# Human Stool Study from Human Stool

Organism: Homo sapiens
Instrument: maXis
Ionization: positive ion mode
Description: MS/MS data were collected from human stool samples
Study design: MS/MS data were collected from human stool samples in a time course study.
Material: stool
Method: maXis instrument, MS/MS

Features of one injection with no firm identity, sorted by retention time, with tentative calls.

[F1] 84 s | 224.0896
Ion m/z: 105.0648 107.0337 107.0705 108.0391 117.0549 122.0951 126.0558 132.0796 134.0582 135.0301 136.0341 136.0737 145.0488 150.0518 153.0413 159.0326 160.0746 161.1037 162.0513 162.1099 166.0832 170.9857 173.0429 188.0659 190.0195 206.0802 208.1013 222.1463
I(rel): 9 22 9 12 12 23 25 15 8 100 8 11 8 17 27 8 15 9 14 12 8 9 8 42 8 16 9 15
label: - [C3H7O4+] - - [C5H9O3+] [C8H12N+] [C6H8NO2+ (C5H6O2 lost)] [C9H10N+ (C2H4O4 lost)] [C8H8NO+ (C3H6O3 lost)] - - [C8H10NO+ (C3H4O3 lost)] [C6H9O4+ (C5H5N lost)] - - - [C10H10NO+ (CH2O2 + H2O lost)] - - - - - - - - [C11H12NO3+ (H2O lost)] - -
Interpretation: Ion formula C11H14NO4+; adduct and structure open. This scan alone may not settle the call.

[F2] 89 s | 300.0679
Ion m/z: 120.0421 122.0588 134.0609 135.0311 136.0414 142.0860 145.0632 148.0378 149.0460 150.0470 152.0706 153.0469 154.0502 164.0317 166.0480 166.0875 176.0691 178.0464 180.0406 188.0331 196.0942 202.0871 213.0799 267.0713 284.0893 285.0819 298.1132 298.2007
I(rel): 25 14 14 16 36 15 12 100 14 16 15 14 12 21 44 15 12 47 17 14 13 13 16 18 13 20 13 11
label: - [C7H8NO+] [C8H8NO+] - - - [C10H9O+] [C8H6NO2+] - - [C8H10NO2+] - [C7H8NO3+] - [C8H8NO3+] [C9H12NO2+] [C10H10NO2+] - - [C10H6NO3+] - - - - - - - -
Interpretation: Ion formula probably C12H14NO8+. This scan alone may not settle the call.
Chance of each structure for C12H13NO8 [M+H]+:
2-(4,5-dimethoxy-2-nitrophenyl)butanedioic acid, COc1cc(C(CC(=O)O)C(=O)O)c([N+](=O)[O-])cc1OC (0.24)
COc1cc(COCC(=O)C(=O)O)c([N+](=O)[O-])cc1OC (in silico) (0.03)
other (0.73)

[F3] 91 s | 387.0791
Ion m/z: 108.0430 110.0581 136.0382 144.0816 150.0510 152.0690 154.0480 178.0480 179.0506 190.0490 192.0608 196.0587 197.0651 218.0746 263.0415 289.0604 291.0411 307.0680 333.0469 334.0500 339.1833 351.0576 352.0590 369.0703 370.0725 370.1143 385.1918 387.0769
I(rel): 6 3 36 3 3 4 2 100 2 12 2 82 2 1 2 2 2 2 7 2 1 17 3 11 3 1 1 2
label: [C6H6NO+] - [C7H6NO2+] - - - - [C9H8NO3+] - [C10H8NO3+] - [C9H10NO4+] - - - - - - - - - [C18H11N2O6+ (2 H2O lost)] - [C18H13N2O7+ (H2O lost)] - - - [C18H15N2O8+ (precursor)]
Interpretation: Ion formula probably C18H15N2O8+. This scan alone may not settle the call.
